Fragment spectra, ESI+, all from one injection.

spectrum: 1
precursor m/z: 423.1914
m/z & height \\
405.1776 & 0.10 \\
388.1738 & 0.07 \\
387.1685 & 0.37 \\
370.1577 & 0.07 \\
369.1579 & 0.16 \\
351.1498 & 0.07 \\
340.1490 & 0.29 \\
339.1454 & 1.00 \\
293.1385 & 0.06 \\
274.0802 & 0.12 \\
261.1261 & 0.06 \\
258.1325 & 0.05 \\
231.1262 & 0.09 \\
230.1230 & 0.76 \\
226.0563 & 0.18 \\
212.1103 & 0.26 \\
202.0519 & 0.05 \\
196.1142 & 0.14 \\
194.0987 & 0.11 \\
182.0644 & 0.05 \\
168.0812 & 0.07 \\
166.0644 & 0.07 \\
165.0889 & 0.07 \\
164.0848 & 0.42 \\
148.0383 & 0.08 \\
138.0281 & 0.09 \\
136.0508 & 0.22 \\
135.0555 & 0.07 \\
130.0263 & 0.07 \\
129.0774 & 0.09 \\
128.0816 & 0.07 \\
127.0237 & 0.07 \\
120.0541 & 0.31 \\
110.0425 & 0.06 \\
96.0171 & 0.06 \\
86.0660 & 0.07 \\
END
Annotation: Losses from the precursor: 2 H2O to 387.1685, 3 H2O to 369.1579. Fragments with one fitting formula: 128.0816 C5H10N3O+. No confident formula. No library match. Elutes at 31 s.

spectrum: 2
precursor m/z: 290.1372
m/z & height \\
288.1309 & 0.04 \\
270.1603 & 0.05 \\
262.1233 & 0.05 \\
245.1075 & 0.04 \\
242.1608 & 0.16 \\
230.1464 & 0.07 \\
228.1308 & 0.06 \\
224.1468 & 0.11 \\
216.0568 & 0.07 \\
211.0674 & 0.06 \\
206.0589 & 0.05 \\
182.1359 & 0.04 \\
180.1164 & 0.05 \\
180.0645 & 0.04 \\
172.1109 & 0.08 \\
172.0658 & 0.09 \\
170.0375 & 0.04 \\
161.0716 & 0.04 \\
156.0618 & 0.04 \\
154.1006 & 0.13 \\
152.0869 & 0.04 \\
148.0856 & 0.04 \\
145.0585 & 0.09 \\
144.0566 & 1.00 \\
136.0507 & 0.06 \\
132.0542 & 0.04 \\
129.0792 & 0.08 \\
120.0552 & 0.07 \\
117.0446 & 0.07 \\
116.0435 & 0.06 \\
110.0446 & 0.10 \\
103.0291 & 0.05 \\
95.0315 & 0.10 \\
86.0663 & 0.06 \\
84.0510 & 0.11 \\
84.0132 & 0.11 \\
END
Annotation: Fragments with one fitting formula: 120.0552 C6H6N3+, 117.0446 C7H5N2+. No confident formula. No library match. Elutes at 158 s.

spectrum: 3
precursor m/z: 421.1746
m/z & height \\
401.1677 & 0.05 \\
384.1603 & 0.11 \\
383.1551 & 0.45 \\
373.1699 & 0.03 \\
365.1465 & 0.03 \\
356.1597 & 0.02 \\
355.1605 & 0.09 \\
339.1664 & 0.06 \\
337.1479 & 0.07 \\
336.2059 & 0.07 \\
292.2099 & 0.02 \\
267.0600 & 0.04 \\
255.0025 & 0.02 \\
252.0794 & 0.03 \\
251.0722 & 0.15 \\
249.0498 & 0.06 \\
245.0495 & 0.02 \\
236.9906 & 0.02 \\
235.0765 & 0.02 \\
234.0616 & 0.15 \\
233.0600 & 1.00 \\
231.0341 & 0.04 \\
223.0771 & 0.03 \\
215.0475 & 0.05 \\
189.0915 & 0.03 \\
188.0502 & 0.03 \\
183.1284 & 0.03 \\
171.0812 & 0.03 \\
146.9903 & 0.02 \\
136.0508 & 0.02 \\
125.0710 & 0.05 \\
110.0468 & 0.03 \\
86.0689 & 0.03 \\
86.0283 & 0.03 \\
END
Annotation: Best ion formula, uncertain: C22H26N2NaO5+. This ion alone may not settle the call. (p = 0.73). Elutes at 187 s.
Assigned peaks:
- m/z 339.1664 C18H24N2NaO3+
- m/z 249.0498 C11H9N2O5+
- m/z 233.0600 C16H9O2+
- m/z 215.0475 C14H8NaO+
- m/z 125.0710 C6H9N2O+

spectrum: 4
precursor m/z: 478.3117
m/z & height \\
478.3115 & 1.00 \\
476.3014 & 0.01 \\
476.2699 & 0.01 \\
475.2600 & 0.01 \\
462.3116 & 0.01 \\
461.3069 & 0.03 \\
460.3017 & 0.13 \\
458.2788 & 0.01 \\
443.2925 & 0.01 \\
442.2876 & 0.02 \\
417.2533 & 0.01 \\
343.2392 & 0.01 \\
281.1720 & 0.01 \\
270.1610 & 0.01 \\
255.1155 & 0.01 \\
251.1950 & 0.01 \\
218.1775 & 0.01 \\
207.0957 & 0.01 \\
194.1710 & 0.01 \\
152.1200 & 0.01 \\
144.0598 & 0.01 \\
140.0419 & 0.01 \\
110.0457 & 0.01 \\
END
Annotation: Losses from the precursor: H2O to 460.3017. Candidate ion formulas, none certain: C26H44N3O3S+ (57% of fragment height). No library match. Elutes at 219 s.

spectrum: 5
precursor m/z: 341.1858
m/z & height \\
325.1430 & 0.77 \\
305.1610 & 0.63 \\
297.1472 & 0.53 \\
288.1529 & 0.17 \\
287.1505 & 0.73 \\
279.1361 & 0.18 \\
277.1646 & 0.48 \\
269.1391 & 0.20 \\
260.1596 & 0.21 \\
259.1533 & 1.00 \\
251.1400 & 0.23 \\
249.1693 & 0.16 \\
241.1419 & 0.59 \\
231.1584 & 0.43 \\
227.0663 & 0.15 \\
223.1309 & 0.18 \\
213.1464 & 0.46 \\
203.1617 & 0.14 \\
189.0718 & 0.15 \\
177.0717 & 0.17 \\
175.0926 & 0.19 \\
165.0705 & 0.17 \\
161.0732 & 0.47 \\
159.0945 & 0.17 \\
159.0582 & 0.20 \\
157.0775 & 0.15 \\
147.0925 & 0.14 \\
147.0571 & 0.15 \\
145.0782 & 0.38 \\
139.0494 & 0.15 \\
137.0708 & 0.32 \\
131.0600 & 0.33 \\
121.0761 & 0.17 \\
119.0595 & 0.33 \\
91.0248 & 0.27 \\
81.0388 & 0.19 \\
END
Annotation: Fragments with one fitting formula: 139.0494 C6H7N2O2+, 131.0600 C8H7N2+, 121.0761 C7H9N2+. No confident formula. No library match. Elutes at 234 s.

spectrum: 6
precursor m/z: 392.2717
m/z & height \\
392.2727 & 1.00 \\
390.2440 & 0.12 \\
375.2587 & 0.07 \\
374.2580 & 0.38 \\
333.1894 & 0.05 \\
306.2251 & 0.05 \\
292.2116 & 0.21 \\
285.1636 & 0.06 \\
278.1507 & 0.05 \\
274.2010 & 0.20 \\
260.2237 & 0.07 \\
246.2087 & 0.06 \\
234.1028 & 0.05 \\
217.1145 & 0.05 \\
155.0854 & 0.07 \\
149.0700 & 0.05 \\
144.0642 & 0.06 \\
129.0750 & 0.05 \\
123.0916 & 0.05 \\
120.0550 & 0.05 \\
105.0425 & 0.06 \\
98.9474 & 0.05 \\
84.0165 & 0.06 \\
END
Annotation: Fragments with one fitting formula: 155.0854 C12H11+, 123.0916 C7H11N2+, 120.0550 C6H6N3+. No confident formula. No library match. Elutes at 240 s.

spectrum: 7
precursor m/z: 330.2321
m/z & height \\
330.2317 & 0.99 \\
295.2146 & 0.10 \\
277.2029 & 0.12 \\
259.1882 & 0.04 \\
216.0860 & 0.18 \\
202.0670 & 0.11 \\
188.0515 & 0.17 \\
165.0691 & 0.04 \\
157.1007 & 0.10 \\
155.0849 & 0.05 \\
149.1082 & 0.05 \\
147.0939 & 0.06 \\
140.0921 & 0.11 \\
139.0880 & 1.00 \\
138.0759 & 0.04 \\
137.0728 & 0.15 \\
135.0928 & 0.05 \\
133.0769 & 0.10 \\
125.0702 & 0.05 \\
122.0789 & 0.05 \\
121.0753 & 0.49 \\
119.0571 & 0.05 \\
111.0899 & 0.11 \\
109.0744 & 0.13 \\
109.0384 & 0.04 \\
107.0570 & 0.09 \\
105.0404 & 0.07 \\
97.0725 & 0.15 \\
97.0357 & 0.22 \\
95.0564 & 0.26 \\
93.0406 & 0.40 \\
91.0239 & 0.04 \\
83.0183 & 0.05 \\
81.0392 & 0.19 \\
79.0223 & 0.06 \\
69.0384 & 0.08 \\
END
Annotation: Fragments with one fitting formula: 121.0753 C7H9N2+. No confident formula. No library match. Elutes at 269 s.

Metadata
Sample origin: Tricholoma mutabile
Mass spectrometer: impact HD
Extract: methanol
Material: mushroom fruiting body tissue
Setting: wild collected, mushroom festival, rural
Data set: Mount Pisgah Mushrooms 2019 Samples
Keywords: Mushrooms, Mount Pisgah
